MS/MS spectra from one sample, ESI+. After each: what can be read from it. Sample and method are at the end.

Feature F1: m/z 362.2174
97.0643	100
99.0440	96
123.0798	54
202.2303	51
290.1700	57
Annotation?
Best ion formula, uncertain: C17H32NO7+. This scan alone may not settle the call. Estimated probability 0.83. RT = 12.8 min Collision energy 30.
Peak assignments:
m/z 97.0643 C6H9O+
m/z 99.0440 C5H7O2+
m/z 123.0798 C8H11O+

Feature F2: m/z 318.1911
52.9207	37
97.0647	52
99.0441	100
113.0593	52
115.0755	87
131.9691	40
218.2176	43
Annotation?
Ion C15H28NO6+, likely [M+NH4]+ of C15H24O6; structure open. This scan alone may not settle the call. Estimated probability 0.87. RT = 12.8 min Collision energy 30.
Peak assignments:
m/z 97.0647 C6H9O+
m/z 99.0441 C5H7O2+
m/z 113.0593 C6H9O2+
m/z 115.0755 C6H11O2+
m/z 131.9691 C3O6+•

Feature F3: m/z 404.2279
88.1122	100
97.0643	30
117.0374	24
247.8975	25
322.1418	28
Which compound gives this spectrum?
By mass alone: 97.0643 C6H9O+, 88.1122 C5H14N+. The spectrum may be mixed. RT = 12.8 min Collision energy 30.

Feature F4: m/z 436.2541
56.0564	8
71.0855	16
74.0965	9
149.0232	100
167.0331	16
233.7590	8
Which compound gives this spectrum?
By mass alone: 74.0965 C4H12N+, 71.0855 C5H11+. The spectrum may be mixed. RT = 12.8 min Collision energy 30.

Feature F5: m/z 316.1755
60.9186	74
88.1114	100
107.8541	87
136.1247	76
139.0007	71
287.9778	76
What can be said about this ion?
Best ion formula, uncertain: C15H26NO6+. This scan alone may not settle the call. Some main peaks are unassigned, so the spectrum may be mixed. The spectrum may be mixed. RT = 12.8 min Collision energy 30.

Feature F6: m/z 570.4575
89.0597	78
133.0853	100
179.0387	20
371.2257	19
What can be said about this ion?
Ion C29H64NO9+, likely [M+NH4]+ of C29H60O9; structure open. Class: Organooxygen compounds. This scan alone may not settle the call. Estimated probability 0.86. RT = 12.8 min Collision energy 30.
Structure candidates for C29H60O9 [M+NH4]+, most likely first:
CCCCCCCCCCCCCOCCOCCOCCOCCOCCOCCOCCOCCO 0.29
CC(C)CCCCCCCCCCOCCOCCOCCOCCOCCOCCOCCOCCO 0.04
CCCCCCCCCCCCOCC(C)OCCOCCOCCOCCOCCOCCOCCO 0.03
none of these 0.64
Peak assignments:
m/z 89.0597 C4H9O2+
m/z 133.0853 C6H13O3+

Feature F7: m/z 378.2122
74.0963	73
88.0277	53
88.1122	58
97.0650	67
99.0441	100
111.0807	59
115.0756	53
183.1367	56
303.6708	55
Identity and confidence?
Best ion formula, uncertain: C17H32NO8+. This scan alone may not settle the call. Estimated probability 0.89. RT = 12.8 min Collision energy 30.
Peak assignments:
m/z 97.0650 C6H9O+
m/z 99.0441 C5H7O2+
m/z 111.0807 C7H11O+
m/z 115.0756 C6H11O2+
m/z 183.1367 C11H19O2+

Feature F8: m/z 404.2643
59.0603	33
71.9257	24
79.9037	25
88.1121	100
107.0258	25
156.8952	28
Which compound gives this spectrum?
Best ion formula, uncertain: C20H38NO7+. Another ion of the same compound would help confirm this. Some main peaks are unassigned, so the spectrum may be mixed. RT = 12.8 min Collision energy 30.

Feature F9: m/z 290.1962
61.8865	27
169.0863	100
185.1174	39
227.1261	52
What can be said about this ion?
Best ion formula, uncertain: C14H28NO5+. This scan alone may not settle the call. Some main peaks are unassigned, so the spectrum may be mixed. The spectrum may be mixed. RT = 12.8 min Collision energy 30.

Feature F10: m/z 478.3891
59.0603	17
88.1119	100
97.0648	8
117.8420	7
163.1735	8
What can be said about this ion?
Best ion formula, uncertain: C29H52NO4+. Estimated probability 0.76. The spectrum may be mixed. RT = 12.8 min Collision energy 30.
Peak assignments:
m/z 88.1119 C5H14N+
m/z 97.0648 C6H9O+

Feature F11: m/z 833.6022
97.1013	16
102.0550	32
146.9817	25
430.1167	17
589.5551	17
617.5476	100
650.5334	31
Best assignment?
By mass alone: 102.0550 C4H8NO2+, 97.1013 C7H13+. RT = 12.8 min Collision energy 30.

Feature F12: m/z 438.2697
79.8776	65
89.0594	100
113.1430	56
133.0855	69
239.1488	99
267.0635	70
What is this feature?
Best ion formula, uncertain: C20H40NO9+. The call may need more than this one scan. Estimated probability 0.79. The spectrum may be mixed. RT = 12.8 min Collision energy 30.
Peak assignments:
m/z 89.0594 C4H9O2+
m/z 133.0855 C6H13O3+
m/z 239.1488 C10H23O6+

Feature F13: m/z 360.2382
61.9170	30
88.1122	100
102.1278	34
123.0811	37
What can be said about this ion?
Best ion formula, uncertain: C18H34NO6+. Another ion of the same compound would help confirm this. Estimated probability 0.84. The spectrum may be mixed. RT = 12.8 min Collision energy 30.
Peak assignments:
m/z 88.1122 C5H14N+
m/z 102.1278 C6H16N+
m/z 123.0811 C8H11O+

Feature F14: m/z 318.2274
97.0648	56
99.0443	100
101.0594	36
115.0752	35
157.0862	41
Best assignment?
Best ion formula, uncertain: C16H32NO5+. Estimated probability 0.83. The spectrum may be mixed. RT = 12.8 min Collision energy 30.
Peak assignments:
m/z 97.0648 C6H9O+
m/z 99.0443 C5H7O2+
m/z 101.0594 C5H9O2+
m/z 115.0752 C6H11O2+
m/z 157.0862 C8H13O3+

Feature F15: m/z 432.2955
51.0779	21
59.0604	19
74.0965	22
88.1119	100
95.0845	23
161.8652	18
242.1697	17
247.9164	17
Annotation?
Best ion formula, uncertain: C22H42NO7+. This scan alone may not settle the call. Estimated probability 0.71. The spectrum may be mixed. RT = 12.8 min Collision energy 30.
Peak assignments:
m/z 74.0965 C4H12N+
m/z 88.1119 C5H14N+
m/z 95.0845 C7H11+

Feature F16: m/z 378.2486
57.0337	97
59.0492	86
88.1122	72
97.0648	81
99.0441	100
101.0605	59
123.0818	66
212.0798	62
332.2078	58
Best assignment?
Best ion formula, uncertain: C18H36NO7+. This scan alone may not settle the call. Estimated probability 0.84. The spectrum may be mixed. RT = 12.8 min Collision energy 30.
Peak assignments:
m/z 57.0337 C3H5O+
m/z 59.0492 C3H7O+
m/z 97.0648 C6H9O+
m/z 99.0441 C5H7O2+
m/z 101.0605 C5H9O2+

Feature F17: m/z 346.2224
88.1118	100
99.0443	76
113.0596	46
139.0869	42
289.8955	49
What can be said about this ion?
Best ion formula, uncertain: C17H32NO6+. This scan alone may not settle the call. Estimated probability 0.88. RT = 12.8 min Collision energy 30.
Peak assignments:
m/z 88.1118 C5H14N+
m/z 99.0443 C5H7O2+
m/z 113.0596 C6H9O2+

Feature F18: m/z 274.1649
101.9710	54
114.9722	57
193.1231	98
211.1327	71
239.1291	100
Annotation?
The ion is C13H24NO5+. This scan alone may not settle the call. The spectrum may be mixed. RT = 12.8 min Collision energy 30.

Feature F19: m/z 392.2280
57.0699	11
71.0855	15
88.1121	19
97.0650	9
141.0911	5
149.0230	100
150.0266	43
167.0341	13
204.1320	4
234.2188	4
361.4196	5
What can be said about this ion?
Best ion formula, uncertain: C18H34NO8+. The call may need more than this one scan. Estimated probability 0.73. The spectrum may be mixed. RT = 12.8 min Collision energy 30.
Peak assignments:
m/z 57.0699 C4H9+
m/z 71.0855 C5H11+
m/z 97.0650 C6H9O+
m/z 141.0911 C8H13O2+
m/z 149.0230 C8H5O3+
m/z 167.0341 C8H7O4+

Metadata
Organism or sample type: Caenorhabditis elegans
Acquired on: Thermo Orbitrap ID-X Tribrid
Study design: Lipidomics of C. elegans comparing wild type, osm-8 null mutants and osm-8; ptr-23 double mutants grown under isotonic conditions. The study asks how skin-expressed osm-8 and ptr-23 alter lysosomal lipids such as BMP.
Method: positive mode lipidomics, C18
Genotype: osm-8(dr170) mutant
Medium: NGM plates with OP50, 51 mM NaCl
Time: day 1 adult
Material: whole worms (day 1 adults)
Title: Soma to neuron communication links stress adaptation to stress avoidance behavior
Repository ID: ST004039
